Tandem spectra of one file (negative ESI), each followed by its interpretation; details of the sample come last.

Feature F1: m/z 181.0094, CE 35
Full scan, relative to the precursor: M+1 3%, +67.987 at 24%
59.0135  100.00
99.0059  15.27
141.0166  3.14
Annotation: Likely salt cluster ion: C4H7O5Na2-. Retention 7.5 min.

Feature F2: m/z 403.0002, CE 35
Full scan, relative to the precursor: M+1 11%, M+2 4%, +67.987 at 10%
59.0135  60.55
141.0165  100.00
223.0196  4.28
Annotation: Likely salt cluster ion: C8H15O12PNa3-. Retention 7.5 min.

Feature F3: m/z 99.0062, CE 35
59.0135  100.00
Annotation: Likely salt cluster ion: C2H4O3Na-. A better scan would help confirm this. Retention 7.5 min.

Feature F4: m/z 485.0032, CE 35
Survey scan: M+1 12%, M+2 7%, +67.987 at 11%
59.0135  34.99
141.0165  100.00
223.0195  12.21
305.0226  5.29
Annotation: Likely salt cluster ion: C12H18O12Na4K-. Retention 7.5 min.

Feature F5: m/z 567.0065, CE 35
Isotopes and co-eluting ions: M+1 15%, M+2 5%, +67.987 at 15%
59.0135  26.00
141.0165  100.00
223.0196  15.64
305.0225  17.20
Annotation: Likely salt cluster ion: C12H21O16PNa5-. Retention 7.6 min.

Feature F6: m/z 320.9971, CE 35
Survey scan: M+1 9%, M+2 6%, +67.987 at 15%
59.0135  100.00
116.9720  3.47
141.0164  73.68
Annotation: Likely salt cluster ion: C8H12O8Na2K-. Retention 7.6 min.

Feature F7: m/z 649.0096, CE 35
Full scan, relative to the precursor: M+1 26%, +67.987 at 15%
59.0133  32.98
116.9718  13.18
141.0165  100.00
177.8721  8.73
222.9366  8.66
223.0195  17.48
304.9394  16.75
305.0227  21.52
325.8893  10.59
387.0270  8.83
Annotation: Likely salt cluster ion: C14H24O18PNa6-. Retention 7.6 min.

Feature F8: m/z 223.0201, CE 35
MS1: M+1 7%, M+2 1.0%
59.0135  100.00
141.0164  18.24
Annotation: Likely salt cluster ion: C6H9O6Na2-. Retention 7.6 min.

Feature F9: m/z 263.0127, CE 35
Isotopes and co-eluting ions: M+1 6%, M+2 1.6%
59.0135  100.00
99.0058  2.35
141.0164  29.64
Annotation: Likely salt cluster ion: C6H10O7Na3-. Retention 7.6 min.

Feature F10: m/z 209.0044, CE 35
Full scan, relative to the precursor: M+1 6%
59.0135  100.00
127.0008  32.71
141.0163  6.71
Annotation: Likely salt cluster ion: C5H7O6Na2-. Retention 7.6 min.

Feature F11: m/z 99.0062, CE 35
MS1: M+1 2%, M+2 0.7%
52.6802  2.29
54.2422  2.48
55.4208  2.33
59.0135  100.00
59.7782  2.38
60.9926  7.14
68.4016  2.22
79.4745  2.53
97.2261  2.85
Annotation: Likely salt cluster ion: C2H4O3Na-. A better scan would help confirm this. Retention 7.6 min.

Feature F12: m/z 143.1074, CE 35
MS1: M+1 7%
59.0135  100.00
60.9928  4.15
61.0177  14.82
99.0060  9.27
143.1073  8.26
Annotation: Tentative composition C8H15O2-. Retention 7.6 min.

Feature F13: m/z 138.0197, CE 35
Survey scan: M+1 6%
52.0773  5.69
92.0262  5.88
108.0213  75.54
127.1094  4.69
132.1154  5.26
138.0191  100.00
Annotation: Composition C6H4NO3-; not identified further. Retention 7.6 min.

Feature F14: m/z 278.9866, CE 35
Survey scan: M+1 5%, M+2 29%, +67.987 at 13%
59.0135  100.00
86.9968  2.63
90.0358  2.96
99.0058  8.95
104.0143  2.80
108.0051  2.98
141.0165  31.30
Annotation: Likely salt cluster ion: C4H10O9PNa2-. Retention 7.6 min.

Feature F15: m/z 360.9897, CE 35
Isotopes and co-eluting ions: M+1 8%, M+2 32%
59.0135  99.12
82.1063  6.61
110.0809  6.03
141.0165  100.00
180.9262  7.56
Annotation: Likely salt cluster ion: C6H13O11PNa3-. Retention 7.6 min.

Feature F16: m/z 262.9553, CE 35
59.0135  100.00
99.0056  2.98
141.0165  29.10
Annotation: Likely salt cluster ion: C4H6O8ClNa2-. The spectrum may be mixed. Retention 7.6 min.

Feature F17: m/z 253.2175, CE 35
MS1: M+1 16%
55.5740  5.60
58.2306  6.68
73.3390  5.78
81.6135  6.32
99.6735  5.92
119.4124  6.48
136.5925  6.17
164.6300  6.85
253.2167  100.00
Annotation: Tentative composition C16H29O2-. A better scan would help confirm this. Retention 7.7 min.

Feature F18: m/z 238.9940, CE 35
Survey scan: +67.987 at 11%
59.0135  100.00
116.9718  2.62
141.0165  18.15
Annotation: Likely salt cluster ion: C4H9O8PNa-. Retention 7.7 min.

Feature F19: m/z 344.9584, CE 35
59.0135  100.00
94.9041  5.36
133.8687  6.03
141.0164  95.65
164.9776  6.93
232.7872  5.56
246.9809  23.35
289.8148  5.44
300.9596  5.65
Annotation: Unassigned. The spectrum may be mixed. Retention 7.7 min.

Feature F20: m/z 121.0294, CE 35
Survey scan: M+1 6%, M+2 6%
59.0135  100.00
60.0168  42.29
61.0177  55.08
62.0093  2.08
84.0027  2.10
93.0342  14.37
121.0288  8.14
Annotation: Ion C7H5O2-, likely [M-H]- of C7H6O2; structure open. Retention 7.7 min.

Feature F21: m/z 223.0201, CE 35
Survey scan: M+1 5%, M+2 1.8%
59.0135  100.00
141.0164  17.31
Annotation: Likely salt cluster ion: C6H9O6Na2-. Retention 7.7 min.

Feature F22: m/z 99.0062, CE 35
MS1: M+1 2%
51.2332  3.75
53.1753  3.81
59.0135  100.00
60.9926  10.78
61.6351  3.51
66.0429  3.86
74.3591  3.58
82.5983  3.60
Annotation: Likely salt cluster ion: C2H4O3Na-. A better scan would help confirm this. Retention 7.7 min.

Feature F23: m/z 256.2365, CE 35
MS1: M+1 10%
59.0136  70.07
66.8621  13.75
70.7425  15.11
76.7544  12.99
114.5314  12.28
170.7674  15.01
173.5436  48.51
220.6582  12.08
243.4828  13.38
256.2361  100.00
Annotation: Composition C16H31O2-; not identified further. The selected precursor is its M+1 isotope peak. Retention 7.7 min.

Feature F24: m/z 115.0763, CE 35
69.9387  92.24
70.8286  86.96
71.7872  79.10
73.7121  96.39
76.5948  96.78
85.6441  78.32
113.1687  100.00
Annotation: Tentative composition C6H11O2-. A better scan would help confirm this. Much of the strong signal is not assigned to this ion. The spectrum may be mixed. Retention 7.7 min.

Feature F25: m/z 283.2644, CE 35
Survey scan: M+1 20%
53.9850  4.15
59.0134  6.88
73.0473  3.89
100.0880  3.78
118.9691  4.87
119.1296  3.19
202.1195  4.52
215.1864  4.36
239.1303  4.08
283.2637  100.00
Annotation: Composition C18H35O2-; not identified further. Retention 7.7 min.

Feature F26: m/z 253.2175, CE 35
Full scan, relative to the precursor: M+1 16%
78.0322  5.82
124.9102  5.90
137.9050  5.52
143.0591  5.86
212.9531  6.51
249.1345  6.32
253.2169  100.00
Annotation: Tentative composition C16H29O2-. Retention 7.7 min.

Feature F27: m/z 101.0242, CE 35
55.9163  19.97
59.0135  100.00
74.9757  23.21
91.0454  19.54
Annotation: Composition C4H5O3-; not identified further. A better scan would help confirm this. The spectrum may be mixed. Retention 7.8 min.

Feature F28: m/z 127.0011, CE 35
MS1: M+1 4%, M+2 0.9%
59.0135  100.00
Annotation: Tentative composition C3H4NaO4-. This ion alone may not settle the call. Retention 7.8 min.

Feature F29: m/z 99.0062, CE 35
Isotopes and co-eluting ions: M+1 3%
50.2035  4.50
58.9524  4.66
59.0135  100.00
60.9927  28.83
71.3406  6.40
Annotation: Likely salt cluster ion: C2H4O3Na-. A better scan would help confirm this. Retention 7.8 min.

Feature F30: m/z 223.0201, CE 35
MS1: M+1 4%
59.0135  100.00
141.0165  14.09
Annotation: Likely salt cluster ion: C6H9O6Na2-. Retention 7.8 min.

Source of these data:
Sample origin: Vibrio cholerae
Acquired on: Thermo Fusion Orbitrap
Sample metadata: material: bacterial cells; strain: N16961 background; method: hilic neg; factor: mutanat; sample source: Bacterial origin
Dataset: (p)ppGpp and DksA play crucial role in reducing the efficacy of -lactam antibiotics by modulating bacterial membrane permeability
